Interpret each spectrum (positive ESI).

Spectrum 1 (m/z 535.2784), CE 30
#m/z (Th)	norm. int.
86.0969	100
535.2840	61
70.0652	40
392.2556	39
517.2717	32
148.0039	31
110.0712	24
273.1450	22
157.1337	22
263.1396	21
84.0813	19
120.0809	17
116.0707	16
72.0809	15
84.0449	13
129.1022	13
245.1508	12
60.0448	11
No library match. No confident formula. By mass alone: 157.1337 C8H17N2O+, 129.1022 C6H13N2O+, 120.0809 C8H10N+, 116.0707 C5H10NO2+, 110.0712 C5H8N3+, 86.0969 C5H12N+, 84.0813 C5H10N+, 84.0449 C4H6NO+, 72.0809 C4H10N+, 70.0652 C4H8N+, 60.0448 C2H6NO+. Often a marker: 120.0809 (phenylalanine immonium), 110.0712 (histidine immonium), 86.0969 (leucine or isoleucine immonium); isomers are possible. The spectrum may be mixed. Observed at 592 s.

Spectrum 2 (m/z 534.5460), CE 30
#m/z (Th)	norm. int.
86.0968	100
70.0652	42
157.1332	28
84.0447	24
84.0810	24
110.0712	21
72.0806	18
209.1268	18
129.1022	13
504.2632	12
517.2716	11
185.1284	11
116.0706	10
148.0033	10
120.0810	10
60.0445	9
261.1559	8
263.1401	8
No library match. No confident formula. By mass alone: 157.1332 C8H17N2O+, 129.1022 C6H13N2O+, 120.0810 C8H10N+, 116.0706 C5H10NO2+, 110.0712 C5H8N3+, 86.0968 C5H12N+, 84.0810 C5H10N+, 84.0447 C4H6NO+, 72.0806 C4H10N+, 70.0652 C4H8N+, 60.0445 C2H6NO+. Often a marker: 110.0712 (histidine immonium), 86.0968 (leucine or isoleucine immonium), 84.0810 (lysine or pipecolate immonium); isomers are possible. The spectrum may be mixed. Observed at 593 s.

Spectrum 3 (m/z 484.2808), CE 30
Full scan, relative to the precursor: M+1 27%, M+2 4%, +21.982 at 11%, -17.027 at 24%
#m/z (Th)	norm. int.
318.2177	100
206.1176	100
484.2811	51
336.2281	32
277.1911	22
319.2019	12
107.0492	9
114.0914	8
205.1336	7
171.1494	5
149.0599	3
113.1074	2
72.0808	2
Tentatively CC(=O)NCCCCN(CCCNC(=O)CCc1ccc(O)cc1)C(=O)CCc1ccc(O)cc1 (C27H37N3O5, [M+H]+). Observed at 593 s.
Peak assignments: m/z 484.2811 C27H38N3O5+ (precursor) | m/z 336.2281 C18H30N3O3+ | m/z 319.2019 C18H27N2O3+ | m/z 318.2177 C18H28N3O2+ | m/z 277.1911 C16H25N2O2+ | m/z 206.1176 C12H16NO2+ | m/z 205.1336 C12H17N2O+ | m/z 171.1494 C9H19N2O+ | m/z 114.0914 C6H12NO+ | m/z 107.0492 C7H7O+
Possible structures for C27H37N3O5 [M+H]+ (probability): CC(=O)NCCCCN(CCCNC(=O)CCc1ccc(O)cc1)C(=O)CCc1ccc(O)cc1 (66%) | something else (34%)

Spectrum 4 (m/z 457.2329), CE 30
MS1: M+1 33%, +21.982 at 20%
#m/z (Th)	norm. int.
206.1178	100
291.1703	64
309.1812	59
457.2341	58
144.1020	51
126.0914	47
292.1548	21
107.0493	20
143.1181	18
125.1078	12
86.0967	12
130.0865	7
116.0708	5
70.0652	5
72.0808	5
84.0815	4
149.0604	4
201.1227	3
Best ion formula, uncertain: C25H33N2O6+. Observed at 593 s.
Peak assignments: m/z 457.2341 C25H33N2O6+ (precursor) | m/z 309.1812 C16H25N2O4+ | m/z 292.1548 C16H22NO4+ | m/z 291.1703 C16H23N2O3+ | m/z 206.1178 C12H16NO2+ | m/z 144.1020 C7H14NO2+ | m/z 143.1181 C7H15N2O+ | m/z 130.0865 C6H12NO2+ | m/z 126.0914 C7H12NO+ | m/z 125.1078 C7H13N2+ | m/z 116.0708 C5H10NO2+ | m/z 107.0493 C7H7O+ | m/z 86.0967 C5H12N+ | m/z 84.0815 C5H10N+ | m/z 72.0808 C4H10N+ | m/z 70.0652 C4H8N+
Possible structures for C25H32N2O6 [M+H]+ (probability): O=C(O)CCCN(CCCNC(=O)CCc1ccc(O)cc1)C(=O)CCc1ccc(O)cc1 (in silico) (12%) | something else (88%)

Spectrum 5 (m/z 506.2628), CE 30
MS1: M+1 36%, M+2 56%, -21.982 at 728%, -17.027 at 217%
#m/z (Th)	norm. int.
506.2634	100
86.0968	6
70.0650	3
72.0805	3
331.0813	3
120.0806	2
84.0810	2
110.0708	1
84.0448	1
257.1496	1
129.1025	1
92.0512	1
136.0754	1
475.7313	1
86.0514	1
Tentatively CC(=O)NCCCCN(CCCNC(=O)CCc1ccc(O)cc1)C(=O)CCc1ccc(O)cc1 (C27H37N3O5, [M+Na]+). This ion alone may not settle the call. Observed at 594 s.
Peak assignments: m/z 506.2634 C27H37N3NaO5+ (precursor) | m/z 257.1496 C12H21N2O4+ | m/z 136.0754 C8H10NO+ | m/z 129.1025 C6H13N2O+ | m/z 120.0806 C8H10N+ | m/z 110.0708 C5H8N3+ | m/z 86.0968 C5H12N+ | m/z 84.0810 C5H10N+ | m/z 84.0448 C4H6NO+ | m/z 72.0805 C4H10N+ | m/z 70.0650 C4H8N+

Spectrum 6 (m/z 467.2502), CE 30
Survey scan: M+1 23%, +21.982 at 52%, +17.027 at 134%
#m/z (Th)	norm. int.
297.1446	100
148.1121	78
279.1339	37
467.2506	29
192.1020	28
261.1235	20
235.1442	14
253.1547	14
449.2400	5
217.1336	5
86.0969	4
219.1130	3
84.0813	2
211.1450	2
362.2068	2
Best ion formula, uncertain: C22H35N4O7+. This scan alone may not settle the call. Observed at 595 s.
Peak assignments: m/z 467.2506 C22H35N4O7+ (precursor) | m/z 449.2400 C22H33N4O6+ (loss of H2O) | m/z 297.1446 C14H21N2O5+ | m/z 279.1339 C14H19N2O4+ | m/z 261.1235 C14H17N2O3+ | m/z 253.1547 C13H21N2O3+ | m/z 235.1442 C13H19N2O2+ | m/z 217.1336 C13H17N2O+ | m/z 192.1020 C11H14NO2+ | m/z 148.1121 C10H14N+ | m/z 86.0969 C5H12N+

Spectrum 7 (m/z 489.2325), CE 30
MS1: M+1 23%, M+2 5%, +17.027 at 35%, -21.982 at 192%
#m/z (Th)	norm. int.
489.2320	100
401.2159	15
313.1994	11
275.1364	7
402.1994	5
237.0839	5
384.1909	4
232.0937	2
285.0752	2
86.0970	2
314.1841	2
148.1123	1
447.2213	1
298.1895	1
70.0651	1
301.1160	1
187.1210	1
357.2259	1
Best ion formula, uncertain: C22H34N4NaO7+. This ion alone may not settle the call. Observed at 595 s.
Peak assignments: m/z 489.2320 C22H34N4NaO7+ (precursor) | m/z 447.2213 C20H32N4NaO6+ (loss of C2H2O) | m/z 402.1994 C19H29N3NaO5+ (loss of C3H5NO2) | m/z 401.2159 C19H30N4NaO4+ (loss of C3H4O3) | m/z 314.1841 C16H25N3NaO2+ | m/z 301.1160 C14H18N2NaO4+ | m/z 298.1895 C16H25N3NaO+ | m/z 275.1364 C13H20N2NaO3+ | m/z 187.1210 C10H16N2Na+ | m/z 148.1123 C10H14N+ | m/z 86.0970 C5H12N+ | m/z 70.0651 C4H8N+

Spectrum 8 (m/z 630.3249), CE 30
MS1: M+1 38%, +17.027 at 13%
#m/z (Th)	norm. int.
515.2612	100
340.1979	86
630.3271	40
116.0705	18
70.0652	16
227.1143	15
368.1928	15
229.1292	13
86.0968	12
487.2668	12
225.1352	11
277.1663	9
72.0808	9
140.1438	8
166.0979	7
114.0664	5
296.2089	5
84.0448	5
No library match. Formula candidates: C30H44N7O8+, score 0.12. By mass alone: 166.0979 C8H12N3O+, 140.1438 C9H18N+, 116.0705 C5H10NO2+, 86.0968 C5H12N+, 72.0808 C4H10N+, 70.0652 C4H8N+. Often a marker: 70.0652 (proline immonium); isomers are possible. Observed at 595 s.

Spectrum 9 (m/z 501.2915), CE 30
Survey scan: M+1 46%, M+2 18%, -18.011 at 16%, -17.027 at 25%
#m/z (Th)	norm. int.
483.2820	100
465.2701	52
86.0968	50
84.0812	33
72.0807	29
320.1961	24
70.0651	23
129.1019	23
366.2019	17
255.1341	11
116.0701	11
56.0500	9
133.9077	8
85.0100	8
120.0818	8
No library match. Formula candidates: C23H41N4O8+, score 0.68. The first would be C23H40N4O8 as [M+H]+. If C23H41N4O8+: assigned ions: 483.2820 C23H39N4O7+, 465.2701 C23H37N4O6+, 366.2019 C18H28N3O5+, 320.1961 C17H26N3O3+, 255.1341 C12H19N2O4+, 129.1019 C6H13N2O+, 120.0818 C8H10N+, 116.0701 C5H10NO2+, 86.0968 C5H12N+, 84.0812 C5H10N+, 72.0807 C4H10N+, 70.0651 C4H8N+, 56.0500 C3H6N+. Mass differences fit H2O to 483.2820, 2 H2O to 465.2701. Observed at 595 s.

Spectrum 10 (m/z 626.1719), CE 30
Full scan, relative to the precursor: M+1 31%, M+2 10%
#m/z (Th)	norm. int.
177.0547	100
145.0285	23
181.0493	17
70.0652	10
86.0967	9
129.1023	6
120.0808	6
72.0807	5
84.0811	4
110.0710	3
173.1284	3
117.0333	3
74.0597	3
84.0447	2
C27H32NO16+; most likely C27H28O16 as [M+NH4]+. No structure assigned. Observed at 595 s.
Peak assignments: m/z 181.0493 C9H9O4+ | m/z 177.0547 C10H9O3+ | m/z 145.0285 C9H5O2+

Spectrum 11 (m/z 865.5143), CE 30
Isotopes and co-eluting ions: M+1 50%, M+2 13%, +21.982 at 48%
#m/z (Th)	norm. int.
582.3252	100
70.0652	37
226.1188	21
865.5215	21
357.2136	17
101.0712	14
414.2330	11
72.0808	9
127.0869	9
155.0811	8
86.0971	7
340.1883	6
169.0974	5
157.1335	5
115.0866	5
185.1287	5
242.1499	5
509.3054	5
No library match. No confident formula. By mass alone: 169.0974 C8H13N2O2+, 157.1335 C8H17N2O+, 155.0811 C7H11N2O2+, 127.0869 C6H11N2O+, 115.0866 C5H11N2O+, 101.0712 C4H9N2O+, 72.0808 C4H10N+, 70.0652 C4H8N+. Often a marker: 70.0652 (proline immonium); isomers are possible. Observed at 596 s.

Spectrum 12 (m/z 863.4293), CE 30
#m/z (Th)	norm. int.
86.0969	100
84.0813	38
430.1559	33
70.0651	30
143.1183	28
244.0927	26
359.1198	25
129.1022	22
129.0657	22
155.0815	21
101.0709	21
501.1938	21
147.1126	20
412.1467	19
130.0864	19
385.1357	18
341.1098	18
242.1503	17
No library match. No confident formula. By mass alone: 155.0815 C7H11N2O2+, 147.1126 C6H15N2O2+, 143.1183 C7H15N2O+, 130.0864 C6H12NO2+, 129.1022 C6H13N2O+, 129.0657 C5H9N2O2+, 101.0709 C4H9N2O+, 86.0969 C5H12N+, 84.0813 C5H10N+, 70.0651 C4H8N+. Often a marker: 86.0969 (leucine or isoleucine immonium), 84.0813 (lysine or pipecolate immonium), 70.0651 (proline immonium); isomers are possible. The spectrum may be mixed. Observed at 596 s.

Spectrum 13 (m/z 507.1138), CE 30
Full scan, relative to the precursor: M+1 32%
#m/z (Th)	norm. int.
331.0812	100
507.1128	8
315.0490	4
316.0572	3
Tentatively COc1cc(-c2cc(=O)c3c(O)cc(OC4OC(C(=O)O)C(O)C(O)C4O)cc3o2)cc(O)c1OC or a related isomer (C23H22O13, [M+H]+). Observed at 597 s.
Peak assignments: m/z 507.1128 C23H23O13+ (precursor) | m/z 331.0812 C17H15O7+
Possible structures for C23H22O13 [M+H]+ (probability): 7-GlcA tricin, COc1cc(-c2cc(=O)c3c(O)cc(OC4OC(C(=O)O)C(O)C(O)C4O)cc3o2)cc(OC)c1O (19%) | COc1cc(-c2cc(=O)c3c(O)cc(OC4OC(C(=O)O)C(O)C(O)C4O)cc3o2)cc(O)c1OC (4%) | something else (77%)

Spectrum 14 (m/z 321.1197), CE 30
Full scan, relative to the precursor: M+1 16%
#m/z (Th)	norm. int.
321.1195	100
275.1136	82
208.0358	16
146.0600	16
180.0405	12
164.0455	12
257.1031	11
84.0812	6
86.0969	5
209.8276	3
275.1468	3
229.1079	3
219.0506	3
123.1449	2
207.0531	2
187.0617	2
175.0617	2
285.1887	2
C14H17N4O5+; most likely C14H16N4O5 as [M+H]+. No structure assigned. Observed at 597 s.
Peak assignments: m/z 321.1195 C14H17N4O5+ (precursor) | m/z 275.1136 C13H15N4O3+ (loss of CH2O2) | m/z 257.1031 C13H13N4O2+ (loss of CH2O2 + H2O) | m/z 208.0358 C8H6N3O4+ | m/z 180.0405 C7H6N3O3+ | m/z 164.0455 C7H6N3O2+ | m/z 146.0600 C9H8NO+ | m/z 86.0969 C5H12N+ | m/z 84.0812 C5H10N+

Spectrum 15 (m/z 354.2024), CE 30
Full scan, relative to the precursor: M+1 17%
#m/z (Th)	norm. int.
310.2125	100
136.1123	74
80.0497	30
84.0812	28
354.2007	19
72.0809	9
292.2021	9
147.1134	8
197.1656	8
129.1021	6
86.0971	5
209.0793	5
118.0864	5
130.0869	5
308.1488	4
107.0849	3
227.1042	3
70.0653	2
Best ion formula, uncertain: C17H28N3O5+. Observed at 597 s.
Peak assignments: m/z 354.2007 C17H28N3O5+ (precursor) | m/z 310.2125 C16H28N3O3+ (loss of CO2) | m/z 308.1488 C16H22NO5+ (loss of CH6N2) | m/z 292.2021 C16H26N3O2+ (loss of CH2O3) | m/z 197.1656 C11H21N2O+ | m/z 147.1134 C6H15N2O2+ | m/z 136.1123 C9H14N+ | m/z 130.0869 C6H12NO2+ | m/z 129.1021 C6H13N2O+ | m/z 118.0864 C5H12NO2+ | m/z 86.0971 C5H12N+ | m/z 84.0812 C5H10N+ | m/z 80.0497 C5H6N+ | m/z 72.0809 C4H10N+

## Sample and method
MS platform: Thermo Q Exactive Orbitrap
Run type: pooled QC
This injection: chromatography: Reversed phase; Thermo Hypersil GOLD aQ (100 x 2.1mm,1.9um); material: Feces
Title: An anaerobic pathogen operates oxidative metabolism to colonize the inflamed intestine
Accession: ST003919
